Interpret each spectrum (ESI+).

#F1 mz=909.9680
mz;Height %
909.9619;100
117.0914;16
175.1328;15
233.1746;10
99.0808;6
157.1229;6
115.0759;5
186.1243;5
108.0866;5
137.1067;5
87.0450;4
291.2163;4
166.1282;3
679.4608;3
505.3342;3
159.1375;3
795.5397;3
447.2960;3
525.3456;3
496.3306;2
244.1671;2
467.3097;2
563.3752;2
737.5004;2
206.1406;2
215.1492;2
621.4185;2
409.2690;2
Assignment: Fragments with one fitting formula: 117.0914 C6H13O2+, 115.0759 C6H11O2+, 99.0808 C6H11O+, 87.0450 C4H7O2+. Observed at 7.8 min.

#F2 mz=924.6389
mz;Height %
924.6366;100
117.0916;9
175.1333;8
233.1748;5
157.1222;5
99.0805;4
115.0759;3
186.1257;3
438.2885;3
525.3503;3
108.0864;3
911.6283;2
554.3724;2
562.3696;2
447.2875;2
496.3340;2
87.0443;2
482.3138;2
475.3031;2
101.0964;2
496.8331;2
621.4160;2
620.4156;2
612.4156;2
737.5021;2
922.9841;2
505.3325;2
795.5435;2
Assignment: Fragments with one fitting formula: 117.0916 C6H13O2+, 115.0759 C6H11O2+, 87.0443 C4H7O2+. Observed at 7.8 min.

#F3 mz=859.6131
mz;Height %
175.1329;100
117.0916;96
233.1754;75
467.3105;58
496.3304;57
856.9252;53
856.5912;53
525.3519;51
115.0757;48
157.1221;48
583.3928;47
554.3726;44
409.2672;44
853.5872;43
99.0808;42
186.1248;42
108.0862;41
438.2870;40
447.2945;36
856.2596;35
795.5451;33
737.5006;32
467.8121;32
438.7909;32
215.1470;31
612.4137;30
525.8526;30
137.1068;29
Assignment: Fragments with one fitting formula: 117.0916 C6H13O2+, 115.0757 C6H11O2+, 99.0808 C6H11O+. Observed at 7.8 min.

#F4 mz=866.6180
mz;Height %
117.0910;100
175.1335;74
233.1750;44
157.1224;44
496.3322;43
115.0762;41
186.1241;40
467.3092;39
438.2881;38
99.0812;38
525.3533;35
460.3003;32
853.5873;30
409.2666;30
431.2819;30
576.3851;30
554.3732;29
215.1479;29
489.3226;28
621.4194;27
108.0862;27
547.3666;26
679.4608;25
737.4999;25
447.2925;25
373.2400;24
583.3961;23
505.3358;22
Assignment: Fragments with one fitting formula: 115.0762 C6H11O2+, 99.0812 C6H11O+. Observed at 7.8 min.

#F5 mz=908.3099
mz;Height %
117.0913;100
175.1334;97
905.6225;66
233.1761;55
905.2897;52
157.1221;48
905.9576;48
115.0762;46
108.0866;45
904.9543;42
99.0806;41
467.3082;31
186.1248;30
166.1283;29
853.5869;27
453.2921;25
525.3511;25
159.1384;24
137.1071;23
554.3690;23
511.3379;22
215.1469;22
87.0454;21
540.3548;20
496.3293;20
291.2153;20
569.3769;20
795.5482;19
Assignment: Fragments with one fitting formula: 137.1071 C8H13N2+, 115.0762 C6H11O2+. Observed at 7.8 min.

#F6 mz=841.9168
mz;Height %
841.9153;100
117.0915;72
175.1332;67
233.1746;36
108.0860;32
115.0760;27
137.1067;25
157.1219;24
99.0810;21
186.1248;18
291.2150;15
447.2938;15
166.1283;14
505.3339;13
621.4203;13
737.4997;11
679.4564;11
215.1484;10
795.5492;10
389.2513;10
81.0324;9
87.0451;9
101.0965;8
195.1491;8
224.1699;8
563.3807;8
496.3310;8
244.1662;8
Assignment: Fragments with one fitting formula: 117.0915 C6H13O2+, 115.0760 C6H11O2+, 101.0965 C6H13O+, 99.0810 C6H11O+, 87.0451 C4H7O2+. Observed at 7.9 min.

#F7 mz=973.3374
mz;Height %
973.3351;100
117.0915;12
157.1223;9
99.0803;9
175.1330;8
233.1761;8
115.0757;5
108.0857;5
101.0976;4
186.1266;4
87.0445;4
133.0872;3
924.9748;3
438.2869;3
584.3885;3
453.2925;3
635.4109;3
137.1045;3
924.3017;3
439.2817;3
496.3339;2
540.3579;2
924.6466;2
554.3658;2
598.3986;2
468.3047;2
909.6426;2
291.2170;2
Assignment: Fragments with one fitting formula: 133.0872 C6H13O3+, 117.0915 C6H13O2+, 87.0445 C4H7O2+. Observed at 7.9 min.

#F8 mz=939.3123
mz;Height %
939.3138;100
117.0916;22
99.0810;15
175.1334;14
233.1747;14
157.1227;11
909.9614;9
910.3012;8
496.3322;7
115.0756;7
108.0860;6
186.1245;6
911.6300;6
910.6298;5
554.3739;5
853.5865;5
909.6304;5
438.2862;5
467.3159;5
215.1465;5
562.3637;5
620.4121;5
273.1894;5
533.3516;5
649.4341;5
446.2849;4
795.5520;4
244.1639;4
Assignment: Fragments with one fitting formula: 117.0916 C6H13O2+, 99.0810 C6H11O+. Observed at 8.0 min.

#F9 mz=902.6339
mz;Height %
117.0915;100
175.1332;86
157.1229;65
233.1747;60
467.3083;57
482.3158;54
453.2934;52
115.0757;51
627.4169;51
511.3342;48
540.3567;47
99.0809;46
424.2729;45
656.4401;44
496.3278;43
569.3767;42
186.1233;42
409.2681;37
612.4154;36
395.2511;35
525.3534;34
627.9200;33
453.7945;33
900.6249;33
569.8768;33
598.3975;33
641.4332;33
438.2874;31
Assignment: Fragments with one fitting formula: 117.0915 C6H13O2+, 99.0809 C6H11O+. Observed at 8.0 min.

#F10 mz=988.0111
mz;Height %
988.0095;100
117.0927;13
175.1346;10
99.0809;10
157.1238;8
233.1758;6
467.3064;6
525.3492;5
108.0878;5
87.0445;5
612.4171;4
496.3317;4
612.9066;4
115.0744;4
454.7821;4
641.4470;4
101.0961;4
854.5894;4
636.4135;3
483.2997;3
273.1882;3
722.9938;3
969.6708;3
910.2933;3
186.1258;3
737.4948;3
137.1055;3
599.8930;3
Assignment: Fragments with one fitting formula: 99.0809 C6H11O+, 87.0445 C4H7O2+. Observed at 8.0 min.

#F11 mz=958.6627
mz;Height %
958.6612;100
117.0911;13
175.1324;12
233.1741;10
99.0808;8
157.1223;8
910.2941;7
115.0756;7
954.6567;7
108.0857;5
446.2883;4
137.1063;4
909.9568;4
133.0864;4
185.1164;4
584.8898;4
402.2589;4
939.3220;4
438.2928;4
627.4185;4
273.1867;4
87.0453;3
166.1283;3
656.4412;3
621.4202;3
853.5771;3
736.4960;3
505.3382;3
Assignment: Fragments with one fitting formula: 133.0864 C6H13O3+, 99.0808 C6H11O+. Observed at 8.1 min.

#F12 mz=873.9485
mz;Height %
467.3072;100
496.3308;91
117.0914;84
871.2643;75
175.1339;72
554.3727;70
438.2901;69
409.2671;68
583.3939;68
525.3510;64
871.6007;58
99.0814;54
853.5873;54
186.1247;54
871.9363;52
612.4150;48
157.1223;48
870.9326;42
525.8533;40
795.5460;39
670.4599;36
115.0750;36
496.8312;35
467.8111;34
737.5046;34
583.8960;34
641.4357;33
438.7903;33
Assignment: Fragments with one fitting formula: 117.0914 C6H13O2+, 99.0814 C6H11O+. Observed at 8.3 min.

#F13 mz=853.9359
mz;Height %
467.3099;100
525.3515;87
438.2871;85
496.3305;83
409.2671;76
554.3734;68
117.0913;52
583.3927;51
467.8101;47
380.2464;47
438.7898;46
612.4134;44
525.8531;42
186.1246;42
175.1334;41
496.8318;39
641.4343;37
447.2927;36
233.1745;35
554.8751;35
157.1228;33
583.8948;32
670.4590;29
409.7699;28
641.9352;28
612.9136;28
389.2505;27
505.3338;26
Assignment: No confident match or formula. Observed at 8.3 min.

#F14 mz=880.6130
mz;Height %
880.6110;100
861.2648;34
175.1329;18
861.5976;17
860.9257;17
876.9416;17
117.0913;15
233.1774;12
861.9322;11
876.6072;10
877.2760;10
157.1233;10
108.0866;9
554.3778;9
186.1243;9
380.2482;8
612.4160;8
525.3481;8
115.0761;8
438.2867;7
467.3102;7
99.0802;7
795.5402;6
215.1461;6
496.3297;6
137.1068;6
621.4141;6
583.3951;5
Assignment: Fragments with one fitting formula: 115.0761 C6H11O2+. Observed at 8.3 min.

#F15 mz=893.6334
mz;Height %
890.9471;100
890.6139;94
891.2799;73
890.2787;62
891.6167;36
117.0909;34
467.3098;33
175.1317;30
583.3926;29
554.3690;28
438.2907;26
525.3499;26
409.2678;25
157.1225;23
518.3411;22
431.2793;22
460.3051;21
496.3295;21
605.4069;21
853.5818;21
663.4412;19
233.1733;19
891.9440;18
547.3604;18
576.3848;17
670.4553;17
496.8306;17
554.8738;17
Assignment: Unknown. Observed at 8.6 min.

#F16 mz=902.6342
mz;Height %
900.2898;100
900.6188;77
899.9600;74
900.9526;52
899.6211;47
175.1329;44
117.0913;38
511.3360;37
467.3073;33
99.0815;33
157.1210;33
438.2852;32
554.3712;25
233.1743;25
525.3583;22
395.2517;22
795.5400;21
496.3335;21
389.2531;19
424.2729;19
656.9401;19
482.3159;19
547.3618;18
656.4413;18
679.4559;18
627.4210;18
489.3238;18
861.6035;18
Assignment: Fragments with one fitting formula: 99.0815 C6H11O+. Observed at 8.7 min.

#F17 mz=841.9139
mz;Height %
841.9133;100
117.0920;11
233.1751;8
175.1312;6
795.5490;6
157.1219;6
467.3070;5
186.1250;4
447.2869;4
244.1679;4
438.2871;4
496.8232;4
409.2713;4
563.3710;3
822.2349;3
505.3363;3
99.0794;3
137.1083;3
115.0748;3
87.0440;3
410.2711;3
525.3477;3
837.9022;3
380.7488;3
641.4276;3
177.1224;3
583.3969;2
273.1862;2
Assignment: Fragments with one fitting formula: 137.1083 C8H13N2+, 117.0920 C6H13O2+, 87.0440 C4H7O2+. Observed at 8.8 min.

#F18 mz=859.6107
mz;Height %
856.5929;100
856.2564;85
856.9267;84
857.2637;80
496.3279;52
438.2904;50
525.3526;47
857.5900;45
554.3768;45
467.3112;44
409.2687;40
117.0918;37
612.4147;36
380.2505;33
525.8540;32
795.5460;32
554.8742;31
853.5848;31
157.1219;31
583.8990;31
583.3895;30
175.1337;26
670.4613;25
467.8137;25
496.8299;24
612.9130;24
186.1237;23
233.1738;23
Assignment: Fragments with one fitting formula: 117.0918 C6H13O2+. Observed at 8.9 min.

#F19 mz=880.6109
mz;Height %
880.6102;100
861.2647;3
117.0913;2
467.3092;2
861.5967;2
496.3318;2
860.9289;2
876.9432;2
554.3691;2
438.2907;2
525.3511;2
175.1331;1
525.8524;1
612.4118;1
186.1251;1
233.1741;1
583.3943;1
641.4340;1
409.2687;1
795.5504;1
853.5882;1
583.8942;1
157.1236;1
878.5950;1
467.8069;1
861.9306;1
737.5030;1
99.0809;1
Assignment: Fragments with one fitting formula: 99.0809 C6H11O+. Observed at 9.0 min.

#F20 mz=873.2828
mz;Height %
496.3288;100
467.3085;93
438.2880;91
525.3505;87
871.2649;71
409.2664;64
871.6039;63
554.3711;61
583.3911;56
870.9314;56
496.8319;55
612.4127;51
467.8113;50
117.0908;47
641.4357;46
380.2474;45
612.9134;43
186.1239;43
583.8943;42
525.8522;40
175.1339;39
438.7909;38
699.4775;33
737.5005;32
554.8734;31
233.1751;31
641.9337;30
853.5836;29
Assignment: No annotation. Observed at 9.0 min.

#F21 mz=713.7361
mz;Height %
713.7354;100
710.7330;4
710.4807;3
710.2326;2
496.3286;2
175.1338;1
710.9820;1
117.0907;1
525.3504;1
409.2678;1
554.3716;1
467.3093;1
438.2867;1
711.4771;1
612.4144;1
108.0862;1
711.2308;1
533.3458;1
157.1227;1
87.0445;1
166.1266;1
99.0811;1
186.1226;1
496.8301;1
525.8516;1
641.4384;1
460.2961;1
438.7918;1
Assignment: Fragments with one fitting formula: 99.0811 C6H11O+, 87.0445 C4H7O2+. Observed at 9.1 min.

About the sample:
Instrument: impact HD
Sample: run type: blank
Data set: Akkermansia muciniphila BGC cloned vector
